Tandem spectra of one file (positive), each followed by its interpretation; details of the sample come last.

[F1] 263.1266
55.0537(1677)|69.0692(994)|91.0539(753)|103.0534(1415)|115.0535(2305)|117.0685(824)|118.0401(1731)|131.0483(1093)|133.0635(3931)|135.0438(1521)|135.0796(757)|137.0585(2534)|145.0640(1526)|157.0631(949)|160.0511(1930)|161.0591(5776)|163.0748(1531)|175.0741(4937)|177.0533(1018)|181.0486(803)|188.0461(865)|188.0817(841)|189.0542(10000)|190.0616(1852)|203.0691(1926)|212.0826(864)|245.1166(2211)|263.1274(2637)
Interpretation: Losses from the precursor: H2O to 245.1166. Ion C15H19O4+, likely [M+H]+ of C15H18O4; structure open. This scan alone may not settle the call. Retention 696 s.

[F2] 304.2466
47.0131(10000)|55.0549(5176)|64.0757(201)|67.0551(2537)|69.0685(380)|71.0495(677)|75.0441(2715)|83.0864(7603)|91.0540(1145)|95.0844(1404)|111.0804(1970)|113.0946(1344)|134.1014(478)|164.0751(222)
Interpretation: Best ion formula, uncertain: C16H34NO4+. The call may need more than this one scan. Retention 704 s.
Candidates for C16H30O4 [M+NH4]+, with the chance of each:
  0.48 2,2,4-Trimethyl-1,3-pentadienol diisobutyrate, CC(C)C(=O)OCC(C)(C)C(OC(=O)C(C)C)C(C)C
  0.52 not listed

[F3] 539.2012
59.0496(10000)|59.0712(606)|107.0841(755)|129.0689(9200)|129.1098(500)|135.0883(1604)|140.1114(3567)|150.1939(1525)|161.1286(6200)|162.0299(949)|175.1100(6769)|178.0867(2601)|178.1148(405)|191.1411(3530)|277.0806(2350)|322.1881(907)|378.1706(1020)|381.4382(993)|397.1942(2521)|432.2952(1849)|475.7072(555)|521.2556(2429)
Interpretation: By mass alone: 161.1286 C7H17N2O2+, 59.0496 C3H7O+. Retention 694 s.

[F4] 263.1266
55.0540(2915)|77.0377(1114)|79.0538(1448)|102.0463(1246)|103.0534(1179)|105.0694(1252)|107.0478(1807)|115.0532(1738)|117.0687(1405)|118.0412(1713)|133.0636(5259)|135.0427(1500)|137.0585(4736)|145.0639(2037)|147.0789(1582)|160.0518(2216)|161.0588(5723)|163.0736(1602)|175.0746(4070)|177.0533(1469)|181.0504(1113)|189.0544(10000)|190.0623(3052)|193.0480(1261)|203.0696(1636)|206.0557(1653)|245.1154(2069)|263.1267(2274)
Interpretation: Losses from the precursor: C6H10O4 to 117.0687. Ion C15H19O4+, likely [M+H]+ of C15H18O4; structure open. This scan alone may not settle the call. Retention 691 s.

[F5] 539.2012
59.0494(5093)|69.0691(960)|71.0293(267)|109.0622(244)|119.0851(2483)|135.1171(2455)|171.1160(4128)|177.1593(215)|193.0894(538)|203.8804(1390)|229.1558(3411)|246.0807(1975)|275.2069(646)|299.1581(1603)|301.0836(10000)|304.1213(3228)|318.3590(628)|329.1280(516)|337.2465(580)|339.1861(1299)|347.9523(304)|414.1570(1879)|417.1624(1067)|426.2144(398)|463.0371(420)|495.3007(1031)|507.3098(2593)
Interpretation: By mass alone: 135.1171 C10H15+, 119.0851 C9H11+, 59.0494 C3H7O+. Retention 698 s.

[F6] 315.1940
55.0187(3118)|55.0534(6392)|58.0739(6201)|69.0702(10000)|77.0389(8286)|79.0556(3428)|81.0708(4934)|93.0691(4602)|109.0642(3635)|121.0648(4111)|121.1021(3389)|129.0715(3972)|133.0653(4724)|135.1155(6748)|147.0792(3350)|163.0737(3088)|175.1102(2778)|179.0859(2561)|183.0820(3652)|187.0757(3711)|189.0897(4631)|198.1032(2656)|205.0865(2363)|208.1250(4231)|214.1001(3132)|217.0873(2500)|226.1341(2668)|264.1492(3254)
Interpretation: Ion formula C20H27O3+; adduct and structure open. Retention 703 s.

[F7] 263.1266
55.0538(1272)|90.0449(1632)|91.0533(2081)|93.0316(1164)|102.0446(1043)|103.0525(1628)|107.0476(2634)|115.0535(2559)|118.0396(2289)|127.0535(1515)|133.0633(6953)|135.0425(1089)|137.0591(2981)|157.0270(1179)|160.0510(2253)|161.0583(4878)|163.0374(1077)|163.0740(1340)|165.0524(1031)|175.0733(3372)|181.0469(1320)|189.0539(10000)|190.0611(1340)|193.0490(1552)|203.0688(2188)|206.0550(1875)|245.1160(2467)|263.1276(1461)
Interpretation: Ion formula C15H19O4+; adduct and structure open. This scan alone may not settle the call. Retention 700 s.

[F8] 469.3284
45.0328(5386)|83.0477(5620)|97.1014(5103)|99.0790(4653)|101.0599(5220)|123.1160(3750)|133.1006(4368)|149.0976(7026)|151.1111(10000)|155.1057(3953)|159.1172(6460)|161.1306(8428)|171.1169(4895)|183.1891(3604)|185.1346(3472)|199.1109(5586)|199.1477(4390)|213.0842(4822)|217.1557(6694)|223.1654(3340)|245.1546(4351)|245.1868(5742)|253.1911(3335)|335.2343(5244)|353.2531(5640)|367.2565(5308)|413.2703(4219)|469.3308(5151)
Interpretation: Best ion formula, uncertain: C30H45O4+. Retention 698 s.

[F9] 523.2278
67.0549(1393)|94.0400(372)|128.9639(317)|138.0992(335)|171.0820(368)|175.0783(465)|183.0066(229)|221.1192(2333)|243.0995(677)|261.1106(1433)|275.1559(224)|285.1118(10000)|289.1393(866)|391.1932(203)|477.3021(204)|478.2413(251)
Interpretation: Tentatively Confluentic acid, CCCCCC(=O)Cc1cc(OC)cc(O)c1C(=O)Oc1cc(CCCCC)c(C(=O)O)c(OC)c1 or a related isomer (C28H36O8, [M+Na]+). This scan alone may not settle the call. Retention 700 s.
Candidates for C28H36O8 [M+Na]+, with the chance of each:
  0.19 Confluentic acid, CCCCCC(=O)Cc1cc(OC)cc(O)c1C(=O)Oc1cc(CCCCC)c(C(=O)O)c(OC)c1
  0.03 CCCCCC(=O)Cc1cc(OC)cc(O)c1C(=O)Oc1cc(O)c(C(=O)OC)c(CCCCC)c1 (in silico)
  0.78 not listed

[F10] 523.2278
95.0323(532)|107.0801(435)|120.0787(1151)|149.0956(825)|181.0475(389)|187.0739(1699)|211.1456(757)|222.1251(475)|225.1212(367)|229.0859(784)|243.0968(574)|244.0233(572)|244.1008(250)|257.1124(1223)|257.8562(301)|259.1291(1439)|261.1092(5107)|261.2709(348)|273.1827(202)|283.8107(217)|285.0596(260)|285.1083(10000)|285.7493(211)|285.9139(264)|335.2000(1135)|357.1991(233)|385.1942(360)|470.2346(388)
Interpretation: Ion formula C28H36NaO8+; adduct and structure open. Retention 691 s.

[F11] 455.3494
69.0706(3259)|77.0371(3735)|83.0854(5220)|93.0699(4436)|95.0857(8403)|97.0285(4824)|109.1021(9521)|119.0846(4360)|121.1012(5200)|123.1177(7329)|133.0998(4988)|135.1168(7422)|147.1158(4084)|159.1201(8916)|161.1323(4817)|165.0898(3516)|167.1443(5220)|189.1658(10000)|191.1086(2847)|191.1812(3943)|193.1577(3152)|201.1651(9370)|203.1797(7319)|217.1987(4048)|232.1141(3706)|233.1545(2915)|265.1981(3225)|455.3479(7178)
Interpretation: By mass alone: 135.1168 C10H15+, 95.0857 C7H11+, 83.0854 C6H11+. Retention 700 s.

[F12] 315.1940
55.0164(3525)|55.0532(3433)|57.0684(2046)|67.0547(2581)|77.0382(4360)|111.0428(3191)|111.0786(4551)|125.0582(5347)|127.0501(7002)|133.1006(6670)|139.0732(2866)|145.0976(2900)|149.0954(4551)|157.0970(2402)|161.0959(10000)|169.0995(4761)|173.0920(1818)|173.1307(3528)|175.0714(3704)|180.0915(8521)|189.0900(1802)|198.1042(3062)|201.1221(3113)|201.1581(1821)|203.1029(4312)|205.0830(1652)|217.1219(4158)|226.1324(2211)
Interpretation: Ion formula C20H27O3+; adduct and structure open. Retention 692 s.

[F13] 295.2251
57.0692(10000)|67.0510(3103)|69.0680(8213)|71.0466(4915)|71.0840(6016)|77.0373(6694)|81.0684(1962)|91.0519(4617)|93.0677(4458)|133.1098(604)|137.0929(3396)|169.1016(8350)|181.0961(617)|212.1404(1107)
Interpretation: Ion C18H31O3+, likely [M+H]+ of C18H30O3; structure open. Some main peaks are unassigned, so the spectrum may be mixed. Retention 699 s.

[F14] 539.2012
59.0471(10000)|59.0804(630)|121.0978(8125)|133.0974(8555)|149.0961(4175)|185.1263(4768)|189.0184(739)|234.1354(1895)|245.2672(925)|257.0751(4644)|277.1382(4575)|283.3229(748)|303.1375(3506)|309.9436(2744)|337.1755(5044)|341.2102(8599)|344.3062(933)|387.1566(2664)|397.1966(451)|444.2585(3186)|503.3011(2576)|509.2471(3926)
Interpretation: By mass alone: 149.0961 C10H13O+, 133.0974 C5H13N2O2+. Retention 697 s.

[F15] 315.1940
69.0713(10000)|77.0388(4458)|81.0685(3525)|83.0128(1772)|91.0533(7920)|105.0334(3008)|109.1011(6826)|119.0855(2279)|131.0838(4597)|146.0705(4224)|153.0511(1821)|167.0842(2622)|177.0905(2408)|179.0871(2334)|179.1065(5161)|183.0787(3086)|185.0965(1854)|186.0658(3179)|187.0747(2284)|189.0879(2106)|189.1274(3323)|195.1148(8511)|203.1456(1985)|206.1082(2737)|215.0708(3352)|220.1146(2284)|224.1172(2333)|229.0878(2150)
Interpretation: Best ion formula, uncertain: C20H27O3+. Retention 693 s.

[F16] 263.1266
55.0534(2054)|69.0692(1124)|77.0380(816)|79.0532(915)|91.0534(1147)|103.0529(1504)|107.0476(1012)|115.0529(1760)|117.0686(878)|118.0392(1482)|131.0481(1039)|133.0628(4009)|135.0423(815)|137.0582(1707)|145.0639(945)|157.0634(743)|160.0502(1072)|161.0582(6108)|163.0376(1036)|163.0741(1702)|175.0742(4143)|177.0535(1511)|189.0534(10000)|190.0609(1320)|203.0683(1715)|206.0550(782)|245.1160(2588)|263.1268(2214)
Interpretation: Ion formula C15H19O4+; adduct and structure open. This scan alone may not settle the call. Retention 698 s.

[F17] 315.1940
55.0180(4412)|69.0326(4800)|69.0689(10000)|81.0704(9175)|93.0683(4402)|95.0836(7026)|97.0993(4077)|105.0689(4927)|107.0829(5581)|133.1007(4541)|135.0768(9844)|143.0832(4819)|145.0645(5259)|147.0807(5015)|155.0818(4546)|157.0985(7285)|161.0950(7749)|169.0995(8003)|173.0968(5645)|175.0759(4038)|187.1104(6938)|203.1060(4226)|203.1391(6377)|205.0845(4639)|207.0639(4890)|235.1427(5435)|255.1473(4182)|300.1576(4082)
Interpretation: Ion formula C20H27O3+; adduct and structure open. Retention 701 s.

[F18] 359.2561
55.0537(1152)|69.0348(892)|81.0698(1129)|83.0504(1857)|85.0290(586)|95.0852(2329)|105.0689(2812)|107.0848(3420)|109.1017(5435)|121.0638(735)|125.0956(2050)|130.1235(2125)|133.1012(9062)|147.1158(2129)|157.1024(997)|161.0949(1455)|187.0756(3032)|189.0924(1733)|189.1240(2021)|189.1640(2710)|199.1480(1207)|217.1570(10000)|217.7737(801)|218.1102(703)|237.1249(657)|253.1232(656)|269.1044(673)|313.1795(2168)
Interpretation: Best ion formula, uncertain: C23H35O3+. Retention 694 s.
Candidates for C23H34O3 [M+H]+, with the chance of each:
  0.09 Pregnenolone acetate, CC(=O)OC1CCC2(C)C(=CCC3C2CCC2(C)C(C(C)=O)CCC32)C1
  0.06 CC(=O)OC1CCC2(C)C(CCC3C4CC=C(C(C)=O)C4(C)CCC32)C1
  0.85 not listed

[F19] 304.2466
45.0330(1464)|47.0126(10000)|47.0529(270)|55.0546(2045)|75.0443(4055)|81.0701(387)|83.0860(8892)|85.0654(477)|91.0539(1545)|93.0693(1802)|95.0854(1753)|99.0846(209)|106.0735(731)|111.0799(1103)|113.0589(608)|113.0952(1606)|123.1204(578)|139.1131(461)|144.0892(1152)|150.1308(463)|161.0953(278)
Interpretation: By mass alone: 83.0860 C6H11+, 75.0443 C3H7O2+, 55.0546 C4H7+. Tentative formulas, best first: C16H34NO4+ (score 0.83, explains 71%). Retention 705 s.

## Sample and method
Organism or sample type: Sandwithia guyanensis
MS platform: 6520 Quadrupole Time-of-Flight LC/MS
Preparation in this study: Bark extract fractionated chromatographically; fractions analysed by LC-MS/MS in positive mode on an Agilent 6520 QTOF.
Run details: material: bark; fraction: F5
Data set: Sandwithia guyanensis extract and fractions
